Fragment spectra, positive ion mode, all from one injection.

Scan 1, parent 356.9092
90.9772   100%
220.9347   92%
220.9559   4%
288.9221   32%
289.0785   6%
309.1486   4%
Likely inorganic or metal-containing ion. This scan alone may not settle the call. Estimated probability 0.78. It comes off at 0.6 min.

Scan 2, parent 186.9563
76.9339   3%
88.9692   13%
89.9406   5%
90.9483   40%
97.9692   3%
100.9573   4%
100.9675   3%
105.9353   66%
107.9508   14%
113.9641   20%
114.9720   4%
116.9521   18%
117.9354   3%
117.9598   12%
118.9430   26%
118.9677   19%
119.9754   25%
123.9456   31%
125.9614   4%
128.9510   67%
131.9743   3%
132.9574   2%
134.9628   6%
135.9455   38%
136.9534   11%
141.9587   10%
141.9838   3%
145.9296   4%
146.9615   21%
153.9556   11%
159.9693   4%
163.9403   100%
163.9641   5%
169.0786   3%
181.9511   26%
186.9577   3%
Likely inorganic or metal-containing ion. Estimated probability 0.80. It comes off at 0.6 min.

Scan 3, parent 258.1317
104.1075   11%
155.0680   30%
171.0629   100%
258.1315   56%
C10H21NNaO5+; most likely C10H21NO5 as [M+Na]+. No structure assigned. This ion alone may not settle the call. Estimated probability 0.85. It comes off at 0.6 min.
Peaks:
- 104.1075: C5H14NO+
- 155.0680: C6H12NaO3+
- 171.0629: C6H12NaO4+
- 258.1315: C10H21NNaO5+ (precursor)

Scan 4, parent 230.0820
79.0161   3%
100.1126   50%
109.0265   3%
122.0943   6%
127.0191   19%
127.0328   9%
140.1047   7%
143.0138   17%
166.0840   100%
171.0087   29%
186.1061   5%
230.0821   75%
C8H17NNaO3S+; most likely C8H17NO3S as [M+Na]+. No structure assigned. Estimated probability 0.70. It comes off at 0.6 min.
Peaks:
- 100.1126: C6H14N+
- 122.0943: C6H13NNa+
- 127.0191: C4H8NaOS+
- 140.1047: C6H15NNaO+
- 143.0138: C4H8NaO2S+
- 166.0840: C7H13NNaO2+
- 171.0087: C5H8NaO3S+
- 230.0821: C8H17NNaO3S+ (precursor)

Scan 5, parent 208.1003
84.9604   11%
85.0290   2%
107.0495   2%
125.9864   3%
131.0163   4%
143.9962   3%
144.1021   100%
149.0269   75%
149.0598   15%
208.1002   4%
Tentative composition C8H18NO3S+. Likely class: Carboxylic acids and derivatives. This ion alone may not settle the call. Estimated probability 0.69. It comes off at 0.6 min.
Peaks:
- 131.0163: C5H7O2S+
- 144.1021: C7H14NO2+
- 149.0269: C5H9O3S+
- 208.1002: C8H18NO3S+ (precursor)

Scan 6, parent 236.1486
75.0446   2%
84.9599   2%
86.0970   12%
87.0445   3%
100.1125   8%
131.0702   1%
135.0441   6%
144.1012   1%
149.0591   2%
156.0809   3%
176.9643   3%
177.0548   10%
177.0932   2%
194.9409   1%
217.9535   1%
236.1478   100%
No formula scored well. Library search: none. It comes off at 0.6 min.

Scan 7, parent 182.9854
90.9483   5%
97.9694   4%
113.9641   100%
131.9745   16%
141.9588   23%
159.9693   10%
Likely inorganic or metal-containing ion. Estimated probability 0.80. It comes off at 0.7 min.

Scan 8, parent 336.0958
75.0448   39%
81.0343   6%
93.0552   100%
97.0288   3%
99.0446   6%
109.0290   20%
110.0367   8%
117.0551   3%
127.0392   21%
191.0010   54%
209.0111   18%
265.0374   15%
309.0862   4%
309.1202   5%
Tentatively O=S(=O)(O)CC1OC(OCC(O)CO)C(O)C(O)C1O or a related isomer (C9H18O10S, [M+NH4]+). Likely class: Glycerolipids. Estimated probability 0.68. It comes off at 0.7 min.
Peaks:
- 75.0448: C3H7O2+
- 81.0343: C5H5O+
- 93.0552: C3H9O3+
- 99.0446: C5H7O2+
- 109.0290: C6H5O2+
- 127.0392: C6H7O3+
- 191.0010: C6H7O5S+
- 209.0111: C6H9O6S+
- 265.0374: C9H13O7S+
Chance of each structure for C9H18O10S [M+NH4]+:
- 0.68 O=S(=O)(O)CC1OC(OCC(O)CO)C(O)C(O)C1O
- 0.09 O=S(=O)(O)CC1OC(OC(CO)CO)C(O)C(O)C1O
- 0.23 not listed

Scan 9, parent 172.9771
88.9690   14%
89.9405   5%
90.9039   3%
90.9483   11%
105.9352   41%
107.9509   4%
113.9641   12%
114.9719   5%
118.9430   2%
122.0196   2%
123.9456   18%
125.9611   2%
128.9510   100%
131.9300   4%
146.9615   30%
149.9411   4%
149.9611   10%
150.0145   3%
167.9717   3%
Likely inorganic or metal-containing ion. Estimated probability 0.80. It comes off at 0.8 min.

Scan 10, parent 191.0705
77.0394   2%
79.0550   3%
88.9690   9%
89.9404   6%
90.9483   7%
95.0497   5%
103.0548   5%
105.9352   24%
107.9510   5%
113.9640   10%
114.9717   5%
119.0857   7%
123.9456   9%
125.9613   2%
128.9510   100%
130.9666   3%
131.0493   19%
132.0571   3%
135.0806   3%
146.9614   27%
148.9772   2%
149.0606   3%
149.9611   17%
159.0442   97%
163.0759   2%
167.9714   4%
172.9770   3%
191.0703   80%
The ion is C11H11O3+. It comes off at 0.8 min.

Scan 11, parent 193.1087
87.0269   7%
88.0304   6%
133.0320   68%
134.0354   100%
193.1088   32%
The ion is C8H18NO2S+. The selected precursor is its M+1 isotope peak. It comes off at 0.8 min.

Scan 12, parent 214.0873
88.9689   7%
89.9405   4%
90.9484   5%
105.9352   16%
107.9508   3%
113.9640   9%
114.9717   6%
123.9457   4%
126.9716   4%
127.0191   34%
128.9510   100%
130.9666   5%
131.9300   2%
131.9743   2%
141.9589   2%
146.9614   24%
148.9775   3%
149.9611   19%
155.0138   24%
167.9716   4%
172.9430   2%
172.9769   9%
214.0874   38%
Likely iron adduct ion: FeC7H18N4+. Estimated probability 0.81. It comes off at 0.8 min.

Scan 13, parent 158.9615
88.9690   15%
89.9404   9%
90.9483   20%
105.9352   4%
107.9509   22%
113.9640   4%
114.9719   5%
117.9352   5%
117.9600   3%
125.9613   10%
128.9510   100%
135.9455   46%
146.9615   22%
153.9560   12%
Likely inorganic or metal-containing ion. Estimated probability 0.80. It comes off at 0.9 min.

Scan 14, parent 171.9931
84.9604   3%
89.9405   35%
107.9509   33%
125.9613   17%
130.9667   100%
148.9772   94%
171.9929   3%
Likely inorganic or metal-containing ion. Estimated probability 0.80. It comes off at 0.9 min.

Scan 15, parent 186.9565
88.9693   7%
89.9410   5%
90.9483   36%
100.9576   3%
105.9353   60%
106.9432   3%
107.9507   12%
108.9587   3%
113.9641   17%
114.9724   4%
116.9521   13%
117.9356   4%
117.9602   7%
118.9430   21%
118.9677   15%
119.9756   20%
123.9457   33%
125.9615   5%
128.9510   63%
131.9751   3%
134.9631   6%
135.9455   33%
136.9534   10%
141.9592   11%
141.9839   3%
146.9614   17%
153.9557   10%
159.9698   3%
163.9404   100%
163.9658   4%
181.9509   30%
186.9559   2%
Likely inorganic or metal-containing ion. Estimated probability 0.80. It comes off at 1.1 min.

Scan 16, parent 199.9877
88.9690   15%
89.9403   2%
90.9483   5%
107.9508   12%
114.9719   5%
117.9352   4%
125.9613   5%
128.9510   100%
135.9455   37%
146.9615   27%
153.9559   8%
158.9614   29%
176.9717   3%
Likely inorganic or metal-containing ion. Estimated probability 0.80. It comes off at 1.3 min.

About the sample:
Organism or sample type: Stachytarpheta cayennensis
Instrument: Q Exactive
Latitude and longitude as deposited: 21.64 N, 158.07 W
Material: plant
Method: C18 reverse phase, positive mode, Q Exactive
Extract: methanol-water (4:1)
Project: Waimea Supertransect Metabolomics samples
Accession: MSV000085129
